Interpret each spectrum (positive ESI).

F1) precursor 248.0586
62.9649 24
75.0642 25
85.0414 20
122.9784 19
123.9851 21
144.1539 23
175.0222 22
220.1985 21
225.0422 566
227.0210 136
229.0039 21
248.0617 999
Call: Reads as siloxane background ion. Confidence 0.95. RT 17.4 min.

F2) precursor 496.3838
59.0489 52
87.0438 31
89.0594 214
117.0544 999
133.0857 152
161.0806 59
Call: [M+NH4]+ of C25H50O8; probably CCCCCCCCCCCCOCCOCCOCCOCCOCCOCC(=O)OC or a near isomer. Likely class: Carboxylic acids and derivatives. Confidence 0.73. RT 20.1 min.
Ranked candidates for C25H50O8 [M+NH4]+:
  CCCCCCCCCCCCOCCOCCOCCOCCOCCOCC(=O)OC 0.73
  none of these 0.27
Assigned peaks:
  161.0806 C7H13O4+
  133.0857 C6H13O3+
  117.0544 C5H9O3+
  89.0594 C4H9O2+
  59.0489 C3H7O+

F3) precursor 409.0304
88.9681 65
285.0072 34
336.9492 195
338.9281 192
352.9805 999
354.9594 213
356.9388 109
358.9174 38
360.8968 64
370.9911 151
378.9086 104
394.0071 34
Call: Reads as inorganic or metal-containing ion. Confidence 0.80. RT 17.4 min.

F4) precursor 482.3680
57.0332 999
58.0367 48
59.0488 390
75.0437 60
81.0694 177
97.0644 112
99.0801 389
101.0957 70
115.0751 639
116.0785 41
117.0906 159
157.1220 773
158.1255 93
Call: Likely formula C24H48O8 ([M+NH4]+, ion C24H52NO8+). Confidence 0.88. RT 16.8 min.
Ranked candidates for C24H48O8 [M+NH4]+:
  C=CCOCC(C)OCC(C)OCC(C)OCC(C)OCC(C)OCC(C)OCC(C)O (in silico) 0.22
  none of these 0.78
Assigned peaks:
  157.1220 C9H17O2+
  117.0906 C6H13O2+
  115.0751 C6H11O2+
  101.0957 C6H13O+
  99.0801 C6H11O+
  97.0644 C6H9O+
  81.0694 C6H9+
  75.0437 C3H7O2+
  59.0488 C3H7O+
  57.0332 C3H5O+

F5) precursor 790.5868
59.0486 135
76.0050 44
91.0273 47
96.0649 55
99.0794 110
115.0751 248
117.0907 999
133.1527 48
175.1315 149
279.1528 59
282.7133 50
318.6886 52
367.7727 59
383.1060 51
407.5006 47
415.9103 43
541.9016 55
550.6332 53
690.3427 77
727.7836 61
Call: Tentatively CC(O)COC(C)COC(C)COC(C)COC(C)COC(C)COC(C)COC(C)COC(C)COC(C)COC(C)COC(C)COC(C)CO (C39H80O14, [M+NH4]+). This scan alone may not settle the call. Confidence 0.66. RT 18.2 min.
Ranked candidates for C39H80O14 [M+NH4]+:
  CC(O)COC(C)COC(C)COC(C)COC(C)COC(C)COC(C)COC(C)COC(C)COC(C)COC(C)COC(C)COC(C)CO 0.66
  none of these 0.34
Assigned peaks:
  175.1315 C9H19O3+
  117.0907 C6H13O2+
  115.0751 C6H11O2+
  99.0794 C6H11O+
  59.0486 C3H7O+

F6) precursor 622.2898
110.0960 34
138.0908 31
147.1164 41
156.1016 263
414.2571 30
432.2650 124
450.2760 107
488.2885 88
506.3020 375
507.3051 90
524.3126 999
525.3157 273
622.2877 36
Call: Neutral losses: H3PO4 to 524.3126. By mass alone: 156.1016 C8H14NO2+. Formula candidates: C33H46NNaO7P+ (100% of fragment height). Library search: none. RT 18.1 min.

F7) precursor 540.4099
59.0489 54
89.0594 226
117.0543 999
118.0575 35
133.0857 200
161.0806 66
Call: [M+NH4]+ of C27H54O9; probably CCCCCCCCCCCCOCCOCCOCCOCCOCCOCCOCC(=O)OC or a near isomer. Likely class: Carboxylic acids and derivatives. Confidence 0.76. RT 20.0 min.
Ranked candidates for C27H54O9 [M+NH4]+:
  CCCCCCCCCCCCOCCOCCOCCOCCOCCOCCOCC(=O)OC 0.76
  none of these 0.24
Assigned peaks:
  161.0806 C7H13O4+
  133.0857 C6H13O3+
  117.0543 C5H9O3+
  89.0594 C4H9O2+
  59.0489 C3H7O+

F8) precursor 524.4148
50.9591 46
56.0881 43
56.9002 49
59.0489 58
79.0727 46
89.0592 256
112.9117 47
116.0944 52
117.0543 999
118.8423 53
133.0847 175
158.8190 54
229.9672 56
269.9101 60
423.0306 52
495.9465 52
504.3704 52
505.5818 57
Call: Tentative composition C27H58NO8+. This scan alone may not settle the call. Confidence 0.71. RT 20.1 min.
Assigned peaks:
  117.0543 C5H9O3+
  59.0489 C3H7O+

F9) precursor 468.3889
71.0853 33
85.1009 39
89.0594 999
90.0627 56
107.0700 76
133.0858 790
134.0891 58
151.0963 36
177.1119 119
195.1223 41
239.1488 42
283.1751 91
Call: Likely formula C24H50O7 ([M+NH4]+, ion C24H54NO7+). Likely class: Organooxygen compounds. Confidence 0.83. RT 19.2 min.
Ranked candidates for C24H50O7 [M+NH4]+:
  Hexaethylene glycol monododecyl ether, CCCCCCCCCCCCOCCOCCOCCOCCOCCOCCO 0.38
  CCCCCCCCCCC(C)OCCOCCOCCOCCOCCOCCO (in silico) 0.05
  none of these 0.57
Assigned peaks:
  283.1751 C12H27O7+
  239.1488 C10H23O6+
  195.1223 C8H19O5+
  107.0700 C4H11O3+

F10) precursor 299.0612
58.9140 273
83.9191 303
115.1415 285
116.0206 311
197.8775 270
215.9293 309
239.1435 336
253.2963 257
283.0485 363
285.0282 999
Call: Tentative composition C12H16N2O3PS+. RT 17.4 min.

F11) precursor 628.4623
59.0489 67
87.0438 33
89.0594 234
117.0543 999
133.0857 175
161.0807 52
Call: [M+NH4]+ of C31H62O11; a weak lead is CCCCCCCCCCCCOCCOCCOCCOCCOCCOCCOCCOCCOCC(=O)OC or something close to it. Likely class: Carboxylic acids and derivatives. Confidence 0.67. RT 19.9 min.
Ranked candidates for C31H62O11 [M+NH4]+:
  CCCCCCCCCCCCOCCOCCOCCOCCOCCOCCOCCOCCOCC(=O)OC 0.67
  none of these 0.33
Assigned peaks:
  161.0807 C7H13O4+
  133.0857 C6H13O3+
  117.0543 C5H9O3+
  89.0594 C4H9O2+
  59.0489 C3H7O+

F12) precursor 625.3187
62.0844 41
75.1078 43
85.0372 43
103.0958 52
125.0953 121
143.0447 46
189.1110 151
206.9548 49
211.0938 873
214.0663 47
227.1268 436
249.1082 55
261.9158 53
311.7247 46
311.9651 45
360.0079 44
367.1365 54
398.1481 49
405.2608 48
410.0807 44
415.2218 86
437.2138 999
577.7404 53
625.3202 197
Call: Tentative composition C30H50NaO12+. RT 16.9 min.
Assigned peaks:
  625.3202 C30H50NaO12+ precursor
  437.2138 C21H34NaO8+
  249.1082 C12H18NaO4+
  227.1268 C12H19O4+
  211.0938 C9H16NaO4+
  189.1110 C9H17O4+
  125.0953 C8H13O+

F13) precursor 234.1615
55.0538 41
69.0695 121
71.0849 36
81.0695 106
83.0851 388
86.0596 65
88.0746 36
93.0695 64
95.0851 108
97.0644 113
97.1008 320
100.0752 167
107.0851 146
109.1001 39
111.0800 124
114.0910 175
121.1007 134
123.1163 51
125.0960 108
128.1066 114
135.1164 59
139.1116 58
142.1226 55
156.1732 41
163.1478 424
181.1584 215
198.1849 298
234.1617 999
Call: Tentative composition C12H25ClNO+. Confidence 0.79. RT 16.7 min.
Assigned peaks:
  234.1617 C12H25ClNO+ precursor
  198.1849 C12H24NO+
  142.1226 C8H16NO+
  128.1066 C7H14NO+
  125.0960 C8H13O+
  123.1163 C9H15+
  121.1007 C9H13+
  114.0910 C6H12NO+
  111.0800 C7H11O+
  109.1001 C8H13+
  107.0851 C8H11+
  100.0752 C5H10NO+
  97.1008 C7H13+
  97.0644 C6H9O+
  95.0851 C7H11+
  93.0695 C7H9+
  88.0746 C4H10NO+
  86.0596 C4H8NO+
  83.0851 C6H11+
  81.0695 C6H9+
  71.0849 C5H11+
  69.0695 C5H9+
  55.0538 C4H7+

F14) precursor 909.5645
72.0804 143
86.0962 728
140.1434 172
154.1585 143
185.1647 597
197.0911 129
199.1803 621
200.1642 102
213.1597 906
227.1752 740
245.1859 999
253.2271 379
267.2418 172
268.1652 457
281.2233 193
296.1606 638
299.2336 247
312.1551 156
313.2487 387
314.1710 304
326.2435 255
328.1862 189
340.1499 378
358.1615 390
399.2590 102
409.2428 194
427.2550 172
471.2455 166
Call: By mass alone: 154.1585 C10H20N+, 140.1434 C9H18N+, 86.0962 C5H12N+, 72.0804 C4H10N+. Formula: undetermined. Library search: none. RT 18.7 min.

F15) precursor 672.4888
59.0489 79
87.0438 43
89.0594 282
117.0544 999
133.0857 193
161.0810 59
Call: [M+NH4]+ of C33H66O12; a weak lead is CCCCCCCCCCCCOCCOCCOCCOCCOCCOCCOCCOCCOCCOCC(=O)OC or something close to it. Confidence 0.69. RT 19.9 min.
Ranked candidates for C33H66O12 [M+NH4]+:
  CCCCCCCCCCCCOCCOCCOCCOCCOCCOCCOCCOCCOCCOCC(=O)OC 0.69
  none of these 0.31
Assigned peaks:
  161.0810 C7H13O4+
  133.0857 C6H13O3+
  117.0544 C5H9O3+
  89.0594 C4H9O2+
  87.0438 C4H7O2+
  59.0489 C3H7O+

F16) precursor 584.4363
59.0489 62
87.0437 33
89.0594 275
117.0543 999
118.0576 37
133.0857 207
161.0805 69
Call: [M+NH4]+ of C29H58O10; a weak lead is CCCCCCCCCCCCOCCOCCOCCOCCOCCOCCOCCOCC(=O)OC or something close to it. Confidence 0.62. RT 19.9 min.
Ranked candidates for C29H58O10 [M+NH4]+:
  CCCCCCCCCCCCOCCOCCOCCOCCOCCOCCOCCOCC(=O)OC 0.62
  none of these 0.38
Assigned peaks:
  161.0805 C7H13O4+
  133.0857 C6H13O3+
  117.0543 C5H9O3+
  89.0594 C4H9O2+
  59.0489 C3H7O+

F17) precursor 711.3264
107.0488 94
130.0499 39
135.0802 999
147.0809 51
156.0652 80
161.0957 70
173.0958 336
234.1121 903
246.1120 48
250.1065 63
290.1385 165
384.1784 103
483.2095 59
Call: Tentative composition C41H47N2O9+. Confidence 0.71. RT 17.5 min.
Assigned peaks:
  483.2095 C26H31N2O7+
  384.1784 C22H26NO5+
  290.1385 C16H20NO4+
  250.1065 C13H16NO4+
  246.1120 C14H16NO3+
  234.1121 C13H16NO3+
  173.0958 C12H13O+
  161.0957 C11H13O+
  156.0652 C7H10NO3+
  147.0809 C10H11O+
  135.0802 C9H11O+
  107.0488 C7H7O+

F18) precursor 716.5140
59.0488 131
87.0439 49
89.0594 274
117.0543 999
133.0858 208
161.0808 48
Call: [M+NH4]+ of C35H70O13; a weak lead is CCCCCCCCCCCCOCCOCCOCCOCCOCCOCCOCCOCCOCCOCCOCC(=O)OC or something close to it. Likely class: Carboxylic acids and derivatives. Confidence 0.64. RT 19.8 min.
Ranked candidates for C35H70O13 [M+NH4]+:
  CCCCCCCCCCCCOCCOCCOCCOCCOCCOCCOCCOCCOCCOCCOCC(=O)OC 0.64
  none of these 0.36
Assigned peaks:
  161.0808 C7H13O4+
  133.0858 C6H13O3+
  117.0543 C5H9O3+
  89.0594 C4H9O2+
  87.0439 C4H7O2+
  59.0488 C3H7O+

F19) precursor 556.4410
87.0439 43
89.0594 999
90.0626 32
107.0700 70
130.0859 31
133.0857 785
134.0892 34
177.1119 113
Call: [M+NH4]+ of C28H58O9; probably Octaethylene glycol monododecyl ether, CCCCCCCCCCCCOCCOCCOCCOCCOCCOCCOCCOCCO or a near isomer. Likely class: Organooxygen compounds. Confidence 0.71. RT 19.1 min.
Ranked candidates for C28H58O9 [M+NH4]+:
  Octaethylene glycol monododecyl ether, CCCCCCCCCCCCOCCOCCOCCOCCOCCOCCOCCOCCO 0.71
  none of these 0.29
Assigned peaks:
  177.1119 C8H17O4+
  133.0857 C6H13O3+
  107.0700 C4H11O3+
  89.0594 C4H9O2+
  87.0439 C4H7O2+

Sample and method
Source given for the study: environmental samples
MS platform: Q Exactive
Preparation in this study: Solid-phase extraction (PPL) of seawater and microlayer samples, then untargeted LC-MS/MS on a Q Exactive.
This injection: material: sea surface microlayer; setting: seaspray mesocosm; extract: solid-phase extraction (PPL)
Study: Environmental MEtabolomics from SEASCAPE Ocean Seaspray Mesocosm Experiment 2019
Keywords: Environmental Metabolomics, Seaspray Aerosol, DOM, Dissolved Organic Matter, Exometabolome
